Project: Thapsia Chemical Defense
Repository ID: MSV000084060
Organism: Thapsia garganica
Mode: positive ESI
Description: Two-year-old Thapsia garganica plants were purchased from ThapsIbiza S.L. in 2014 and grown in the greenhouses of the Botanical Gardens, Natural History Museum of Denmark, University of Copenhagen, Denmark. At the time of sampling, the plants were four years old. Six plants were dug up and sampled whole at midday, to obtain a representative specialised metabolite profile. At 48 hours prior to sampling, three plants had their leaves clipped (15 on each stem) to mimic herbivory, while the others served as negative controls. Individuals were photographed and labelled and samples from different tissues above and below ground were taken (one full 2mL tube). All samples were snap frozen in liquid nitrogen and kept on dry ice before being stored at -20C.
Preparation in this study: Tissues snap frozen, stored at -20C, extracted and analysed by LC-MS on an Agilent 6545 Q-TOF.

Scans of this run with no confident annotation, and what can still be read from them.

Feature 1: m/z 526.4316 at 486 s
44.9258:22 45.0331:999[C2H5O+] 45.0663:36 59.0478:201 59.0763:14 89.0594:469 89.1099:26 133.0867:143
Result: Likely formula C27H56O8 ([M+NH4]+, ion C27H60NO8+).
Chance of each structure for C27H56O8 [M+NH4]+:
CCCCCCCCCCCCCOCCOCCOCCOCCOCCOCCOCCO, p=0.21
none of these, p=0.79

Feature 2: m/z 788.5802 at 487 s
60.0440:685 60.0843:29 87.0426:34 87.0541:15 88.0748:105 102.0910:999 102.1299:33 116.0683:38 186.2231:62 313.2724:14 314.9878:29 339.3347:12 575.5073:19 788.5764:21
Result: Low-mass fragments fit 88.0748 C4H10NO+, 60.0440 C2H6NO+.

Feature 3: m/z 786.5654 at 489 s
102.0909:999[C5H12NO+] 102.1293:49 186.2218:189[C12H28N+] 262.0680:13 687.4461:179[C36H66NO9P+•] 786.5689:256[C43H81NO9P+ precursor]
Result: Tentatively the lipid PS O-37:3 (C43H80NO9P, [M+H]+). A better scan would help confirm this.

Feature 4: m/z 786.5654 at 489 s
60.0441:718[C2H6NO+] 60.0816:26 101.0724:688 101.1199:65 101.1383:31 102.0731:408 102.0902:999[C5H12NO+] 102.1258:26 170.1174:422[C9H16NO2+] 170.1600:21 311.9342:50 478.3501:373[C28H48NO5+] 478.4072:54[C26H56NO6+] 686.1870:49
Result: Tentatively the lipid PS O-37:3 (C43H80NO9P, [M+H]+). A better scan would help confirm this.

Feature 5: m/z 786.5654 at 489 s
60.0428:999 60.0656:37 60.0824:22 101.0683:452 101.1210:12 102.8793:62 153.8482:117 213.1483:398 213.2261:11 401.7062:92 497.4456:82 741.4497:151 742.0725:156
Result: Best ion formula, uncertain: C43H81NO9P+. A better scan would help confirm this. Much of the strong signal is not assigned to this ion.

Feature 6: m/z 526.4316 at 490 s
89.0597:165 89.0965:12 133.0858:680 133.1358:15 133.1597:13 177.1133:60 283.9616:74 327.2018:999[C14H31O8+ (loss of C13H29N)] 327.2717:35 461.4258:69
Result: Likely formula C27H56O8 ([M+NH4]+, ion C27H60NO8+).

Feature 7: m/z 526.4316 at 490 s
45.0331:999[C2H5O+] 45.0578:36 78.0561:31 89.0577:157 133.0851:216 261.1822:67 473.8070:12
Result: Likely formula C27H56O8 ([M+NH4]+, ion C27H60NO8+).
Chance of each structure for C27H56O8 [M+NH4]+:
CCCCCCCCCCCCCOCCOCCOCCOCCOCCOCCOCCO, p=0.21
none of these, p=0.79

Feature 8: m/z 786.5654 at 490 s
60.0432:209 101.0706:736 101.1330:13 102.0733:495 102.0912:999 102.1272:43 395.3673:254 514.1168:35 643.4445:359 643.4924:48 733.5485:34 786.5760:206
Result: Best ion formula, uncertain: C43H81NO9P+. A better scan would help confirm this.

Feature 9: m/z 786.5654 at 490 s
43.0171:470[C2H3O+] 43.0520:12 60.0437:999[C2H6NO+] 60.0790:42 60.0890:48 101.0710:979 101.1000:91 102.0911:403[C5H12NO+] 138.0934:44 251.1722:96 344.2491:139 530.4709:81[C31H65NO3P+]
Result: Tentatively the lipid PS O-37:3 (C43H80NO9P, [M+H]+). A better scan would help confirm this.

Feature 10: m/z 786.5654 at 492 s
43.0537:498[C3H7+] 60.0468:116 101.0680:843 101.0984:80 101.1159:21 102.0906:999 102.1121:62 102.1295:52 206.0206:207[C6H9NO5P+] 302.1276:330 302.2092:24 361.9598:84 599.4918:390[C38H65NO4+•] 599.5471:93 599.6063:21 614.4809:214
Result: Best ion formula, uncertain: C43H81NO9P+. A better scan would help confirm this.

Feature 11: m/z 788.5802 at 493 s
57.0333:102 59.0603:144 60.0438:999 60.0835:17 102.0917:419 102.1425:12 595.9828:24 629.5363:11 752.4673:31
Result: Low-mass fragments fit 102.0917 C5H12NO+, 60.0438 C2H6NO+, 59.0603 C2H7N2+, 57.0333 C3H5O+.

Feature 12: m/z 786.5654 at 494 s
60.0433:519 101.0698:665 102.0911:999 230.2223:107 354.9757:120 407.1117:412 444.3069:18 489.6647:36 494.3928:254[C26H57NO5P+]
Result: Best ion formula, uncertain: C43H81NO9P+. A better scan would help confirm this.

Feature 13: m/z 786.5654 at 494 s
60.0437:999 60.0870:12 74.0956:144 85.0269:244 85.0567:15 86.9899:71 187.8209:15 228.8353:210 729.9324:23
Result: Best ion formula, uncertain: C43H81NO9P+. A better scan would help confirm this.

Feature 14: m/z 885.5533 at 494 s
60.0433:87 60.0736:10 101.0704:38[C4H9N2O+] 102.0899:169 102.1159:14 102.1405:9 150.1038:48[C10H14O+•] 232.1718:12 487.7794:43 607.2517:230[C35H35N4O6+] 608.2608:79[C35H36N4O6+•] 608.3120:11 608.9343:17 609.0372:10 839.5591:44 862.8625:27 863.9681:37 885.5544:999[C55H73N4O6+ precursor]
Result: Best ion formula, uncertain: C55H73N4O6+.
Chance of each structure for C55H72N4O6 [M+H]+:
Pheophytin-b, C=Cc1c(C)c2cc3nc(c4c5[nH]c(cc6nc(cc1[nH]2)C(C=O)=C6CC)c(C)c5C(=O)C4C(=O)OC)C(CCC(=O)OCC=C(C)CCCC(C)CCCC(C)CCCC(C)C)C3C, p=0.13
C=CC1=C(C=O)c2cc3[nH]c(c4c5[nH]c(cc6nc(cc1n2)C(C)=C6CC)c(C)c5C(O)=C4C(=O)OC)C(CCC(=O)OCC=C(C)CCCC(C)CCCC(C)CCCC(C)C)C3C, p=0.06
C=CC1=C(C)c2cc3[nH]c(c4c5[nH]c(cc6nc(cc1n2)C(C=O)=C6CC)c(C)c5C(O)=C4C(=O)OC)C(CCC(=O)OCC=C(C)CCCC(C)CCCC(C)CCCC(C)C)C3C, p=0.05
CCC1=C(C)c2cc3[nH]c(cc4nc(c5c6[nH]c(cc1n2)c(C)c6C(O)=C5C(=O)OC)C(CCC(=O)OCC=C(C)CCCC(C)CCCC(C)CCCC(C)C)=C4C)c(C)c3C(C)=O, p=0.04
C=CC1=C(CO)c2cc3[nH]c(cc4nc(c5c6[nH]c(cc1n2)c(C)c6C(O)=C5C(=O)OC)C(CCC(=O)OCC=C(C)CCCC(C)CCCC(C)CCCC(C)C)C4C)c(C)c3C=C, p=0.04
none of these, p=0.68

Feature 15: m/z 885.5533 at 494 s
547.2334:42[C33H31N4O4+] 604.2281:36 606.2490:169[C35H34N4O6+•] 607.0421:18 607.2578:999[C35H35N4O6+] 607.3906:34 607.4934:38 607.6157:18 607.6985:19 608.0479:16 608.2590:151 632.7318:83 794.5573:20 862.0592:33 875.2296:36 880.0696:26 882.8932:20 885.5541:485[C55H73N4O6+ precursor]
Result: Best ion formula, uncertain: C55H73N4O6+.
Chance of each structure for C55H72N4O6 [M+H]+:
Pheophytin-b, C=Cc1c(C)c2cc3nc(c4c5[nH]c(cc6nc(cc1[nH]2)C(C=O)=C6CC)c(C)c5C(=O)C4C(=O)OC)C(CCC(=O)OCC=C(C)CCCC(C)CCCC(C)CCCC(C)C)C3C, p=0.13
CCC1=C(C)c2cc3[nH]c(cc4nc(c5c6[nH]c(cc1n2)c(C)c6C(O)=C5C(=O)OC)C(CCC(=O)OCC=C(C)CCCC(C)CCCC(C)CCCC(C)C)=C4C)c(C)c3C(C)=O, p=0.09
C=Cc1c(C=O)c2cc3nc(c4c5[nH]c(cc6nc(cc1[nH]2)C(C)=C6CC)c(C)c5C(=O)C4C(=O)OC)C(CCC(=O)OCC=C(C)CCCC(C)CCCC(C)CCCC(C)C)C3C, p=0.08
C=CC1=C(CO)c2cc3[nH]c(cc4nc(c5c6[nH]c(cc1n2)c(C)c6C(O)=C5C(=O)OC)C(CCC(=O)OCC=C(C)CCCC(C)CCCC(C)CCCC(C)C)C4C)c(C)c3C=C, p=0.07
C=CC1=C(C)c2cc3[nH]c(c4c5nc(cc6[nH]c(cc1n2)c(C=O)c6CC)C(C)=C5C(=O)C4C(=O)OC)C(CCC(=O)OCC=C(C)CCCC(C)CCCC(C)CCCC(C)C)C3C, p=0.06
none of these, p=0.57

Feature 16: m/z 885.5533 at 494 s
97.0984:122 187.1113:48[C13H15O+] 519.2263:51 527.3627:135 546.2227:146[C35H32NO5+] 547.2354:796[C33H31N4O4+] 548.8019:28 578.2646:53[C35H36N3O5+] 579.2609:192[C34H35N4O5+] 579.5876:40 592.2686:49[C37H38NO6+] 606.2514:36 607.2569:999[C35H35N4O6+] 608.2371:35 609.5405:54 610.0718:36 839.5150:169[C53H67N4O5+ (loss of C2H6O)] 857.5573:96[C54H73N4O5+ (loss of CO)]
Result: [M+H]+ of C55H72N4O6; a weak lead is Pheophytin-b, C=Cc1c(C)c2cc3nc(c4c5[nH]c(cc6nc(cc1[nH]2)C(C=O)=C6CC)c(C)c5C(=O)C4C(=O)OC)C(CCC(=O)OCC=C(C)CCCC(C)CCCC(C)CCCC(C)C)C3C or something close to it. Likely class: Tetrapyrroles and derivatives.
Chance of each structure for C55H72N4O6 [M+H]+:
Pheophytin-b, C=Cc1c(C)c2cc3nc(c4c5[nH]c(cc6nc(cc1[nH]2)C(C=O)=C6CC)c(C)c5C(=O)C4C(=O)OC)C(CCC(=O)OCC=C(C)CCCC(C)CCCC(C)CCCC(C)C)C3C, p=0.37
none of these, p=0.63

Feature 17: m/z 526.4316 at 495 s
45.0333:351[C2H5O+] 89.0592:999 89.0974:30 133.0848:155 133.1449:19 148.1583:46
Result: Likely formula C27H56O8 ([M+NH4]+, ion C27H60NO8+).
Chance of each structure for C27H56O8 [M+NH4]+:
CCCCCCCCCCCCCOCCOCCOCCOCCOCCOCCOCCO, p=0.21
none of these, p=0.79

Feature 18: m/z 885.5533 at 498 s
566.2275:10[C33H32N3O6+] 590.4347:20 607.2536:248[C35H35N4O6+] 607.3403:13 607.4742:10 608.2544:101 608.3069:14[C37H42N3O5+] 608.3542:8 615.1576:7 685.3097:23 867.6929:18 885.5533:999[C55H73N4O6+ precursor]
Result: Best ion formula, uncertain: C55H73N4O6+.
Chance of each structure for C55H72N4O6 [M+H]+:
CCC1=C(C)c2cc3[nH]c(cc4nc(c5c6[nH]c(cc1n2)c(C)c6C(O)=C5C(=O)OC)C(CCC(=O)OCC=C(C)CCCC(C)CCCC(C)CCCC(C)C)=C4C)c(C)c3C(C)=O, p=0.20
C=CC1=C(C=O)c2cc3[nH]c(c4c5[nH]c(cc6nc(cc1n2)C(C)=C6CC)c(C)c5C(O)=C4C(=O)OC)C(CCC(=O)OCC=C(C)CCCC(C)CCCC(C)CCCC(C)C)C3C, p=0.11
C=CC1=C(C)c2cc3[nH]c(c4c5[nH]c(cc6nc(cc1n2)C(C=O)=C6CC)c(C)c5C(O)=C4C(=O)OC)C(CCC(=O)OCC=C(C)CCCC(C)CCCC(C)CCCC(C)C)C3C, p=0.10
Pheophytin-b, C=Cc1c(C)c2cc3nc(c4c5[nH]c(cc6nc(cc1[nH]2)C(C=O)=C6CC)c(C)c5C(=O)C4C(=O)OC)C(CCC(=O)OCC=C(C)CCCC(C)CCCC(C)CCCC(C)C)C3C, p=0.09
C=Cc1c(C=O)c2cc3nc(c4c5[nH]c(cc6nc(cc1[nH]2)C(C)=C6CC)c(C)c5C(O)=C4C(=O)OC)C(CCC(=O)OCC=C(C)CCCC(C)CCCC(C)CCCC(C)C)C3C, p=0.05
none of these, p=0.45

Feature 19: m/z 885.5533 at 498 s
102.0912:115[C5H12NO+] 394.6739:22 518.3600:48 603.3282:28 607.2571:999[C35H35N4O6+] 607.3699:23 607.4255:20 607.5788:25 607.6214:22 608.2557:90 608.3965:27 608.7805:27 766.5389:30 843.9751:27 846.5783:55 857.5612:21 882.3384:122 885.5508:470[C55H73N4O6+ precursor]
Result: Likely formula C55H72N4O6 ([M+H]+, ion C55H73N4O6+). Likely class: Tetrapyrroles and derivatives.
Chance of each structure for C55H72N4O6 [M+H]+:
Pheophytin-b, C=Cc1c(C)c2cc3nc(c4c5[nH]c(cc6nc(cc1[nH]2)C(C=O)=C6CC)c(C)c5C(=O)C4C(=O)OC)C(CCC(=O)OCC=C(C)CCCC(C)CCCC(C)CCCC(C)C)C3C, p=0.10
CCC1=C(C)c2cc3[nH]c(cc4nc(c5c6[nH]c(cc1n2)c(C)c6C(O)=C5C(=O)OC)C(CCC(=O)OCC=C(C)CCCC(C)CCCC(C)CCCC(C)C)=C4C)c(C)c3C(C)=O, p=0.08
C=CC1=C(CO)c2cc3[nH]c(cc4nc(c5c6[nH]c(cc1n2)c(C)c6C(O)=C5C(=O)OC)C(CCC(=O)OCC=C(C)CCCC(C)CCCC(C)CCCC(C)C)C4C)c(C)c3C=C, p=0.06
CCC1=C(C)c2cc3[nH]c(cc4nc(c5c6[nH]c(cc1n2)c(C)c6C(=O)C=5C(=O)OC)C(CCC(=O)OCC=C(C)CCCC(C)CCCC(C)CCCC(C)C)=C4C)c(C)c3=C(C)O, p=0.05
C=CC1=C(C)c2cc3[nH]c(c4c5[nH]c(cc6nc(cc1n2)C(CO)=C6C=C)c(C)c5C(O)=C4C(=O)OC)C(CCC(=O)OCC=C(C)CCCC(C)CCCC(C)CCCC(C)C)C3C, p=0.05
none of these, p=0.66

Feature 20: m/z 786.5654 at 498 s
60.0436:120 60.0601:17 101.0675:112 101.0882:14 102.0908:999 102.1294:33 229.2586:12 506.3776:122[C30H53NO3P+] 604.5333:32 786.5715:135[C43H81NO9P+ precursor]
Result: Best ion formula, uncertain: C43H81NO9P+. A better scan would help confirm this.

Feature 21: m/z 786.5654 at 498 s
60.0445:999 60.0660:54 60.0790:38 67.0545:390[C5H7+] 67.0962:30 102.0907:689 152.1064:383[C9H14NO+] 152.1514:35 170.8266:12 230.9465:25
Result: Best ion formula, uncertain: C43H81NO9P+. A better scan would help confirm this.

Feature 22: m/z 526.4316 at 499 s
133.0851:473 133.1161:29 133.1321:16 239.1460:140 283.1717:231 306.2050:119 306.2238:44 327.2018:999[C14H31O8+ (loss of C13H29N)] 327.3011:37 327.7538:78 327.8601:48 328.2052:48 509.4013:300[C27H57O8+ (loss of NH3)] 510.2096:19 510.5141:22 514.0307:25 526.4333:968[C27H60NO8+ precursor]
Result: Likely formula C27H56O8 ([M+NH4]+, ion C27H60NO8+). A better scan would help confirm this.

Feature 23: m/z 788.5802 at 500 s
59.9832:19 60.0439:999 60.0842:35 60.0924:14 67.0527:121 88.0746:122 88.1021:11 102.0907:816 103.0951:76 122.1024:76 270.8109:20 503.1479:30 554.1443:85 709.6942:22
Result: Low-mass fragments fit 88.0746 C4H10NO+, 60.0439 C2H6NO+.

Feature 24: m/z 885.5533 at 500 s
102.0902:132[C5H12NO+] 102.1238:14 133.8721:47 485.4968:20 607.2552:140[C35H35N4O6+] 607.3127:7[C38H43N2O5+] 607.3920:11 607.6625:23 607.7927:5 857.5519:35[C54H73N4O5+ (loss of CO)] 869.9421:15 885.5553:999[C55H73N4O6+ precursor]
Result: Best ion formula, uncertain: C55H73N4O6+. Likely class: Tetrapyrroles and derivatives.
Chance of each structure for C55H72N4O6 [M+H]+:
C=CC1=C(C)c2cc3[nH]c(c4c5[nH]c(cc6nc(cc1n2)C(C=O)=C6CC)c(C)c5C(O)=C4C(=O)OC)C(CCC(=O)OCC=C(C)CCCC(C)CCCC(C)CCCC(C)C)C3C, p=0.20
Pheophytin-b, C=Cc1c(C)c2cc3nc(c4c5[nH]c(cc6nc(cc1[nH]2)C(C=O)=C6CC)c(C)c5C(=O)C4C(=O)OC)C(CCC(=O)OCC=C(C)CCCC(C)CCCC(C)CCCC(C)C)C3C, p=0.08
C=CC1=C(C=O)c2cc3[nH]c(c4c5[nH]c(cc6nc(cc1n2)C(C)=C6CC)c(C)c5C(O)=C4C(=O)OC)C(CCC(=O)OCC=C(C)CCCC(C)CCCC(C)CCCC(C)C)C3C, p=0.07
CCC1=C(C)c2cc3[nH]c(cc4nc(c5c6[nH]c(cc1n2)c(C)c6C(O)=C5C(=O)OC)C(CCC(=O)OCC=C(C)CCCC(C)CCCC(C)CCCC(C)C)=C4C)c(C)c3C(C)=O, p=0.05
C=CC1=C(C)c2cc3[nH]c(c4c5nc(cc6[nH]c(cc1n2)c(C=O)c6CC)C(C)=C5C(=O)C4C(=O)OC)C(CCC(=O)OCC=C(C)CCCC(C)CCCC(C)CCCC(C)C)C3C, p=0.05
none of these, p=0.55

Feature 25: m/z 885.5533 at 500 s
102.0907:113[C5H12NO+] 299.1657:54 300.1402:25 397.3816:48[C29H49+] 465.1390:78 465.1674:20 547.2327:28 548.8587:22 603.6675:30 606.2411:141 607.2557:999[C35H35N4O6+] 607.3529:27 607.8314:62 608.7264:41 688.1123:77 857.5518:35 858.5681:100 885.5516:605[C55H73N4O6+ precursor]
Result: Likely formula C55H72N4O6 ([M+H]+, ion C55H73N4O6+). Likely class: Tetrapyrroles and derivatives.
Chance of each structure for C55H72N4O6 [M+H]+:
Pheophytin-b, C=Cc1c(C)c2cc3nc(c4c5[nH]c(cc6nc(cc1[nH]2)C(C=O)=C6CC)c(C)c5C(=O)C4C(=O)OC)C(CCC(=O)OCC=C(C)CCCC(C)CCCC(C)CCCC(C)C)C3C, p=0.19
C=CC1=C(C)c2cc3[nH]c(c4c5nc(cc6[nH]c(cc1n2)c(C=O)c6CC)C(C)=C5C(=O)C4C(=O)OC)C(CCC(=O)OCC=C(C)CCCC(C)CCCC(C)CCCC(C)C)C3C, p=0.08
C=CC1=C(CO)c2cc3[nH]c(cc4nc(c5c6[nH]c(cc1n2)c(C)c6C(O)=C5C(=O)OC)C(CCC(=O)OCC=C(C)CCCC(C)CCCC(C)CCCC(C)C)C4C)c(C)c3C=C, p=0.07
CCC1=C(C)c2cc3[nH]c(cc4nc(c5c6[nH]c(cc1n2)c(C)c6C(O)=C5C(=O)OC)C(CCC(=O)OCC=C(C)CCCC(C)CCCC(C)CCCC(C)C)=C4C)c(C)c3C(C)=O, p=0.06
C=Cc1c(C=O)c2cc3nc(c4c5[nH]c(cc6nc(cc1[nH]2)C(C)=C6CC)c(C)c5C(O)=C4C(=O)OC)C(CCC(=O)OCC=C(C)CCCC(C)CCCC(C)CCCC(C)C)C3C, p=0.05
none of these, p=0.55
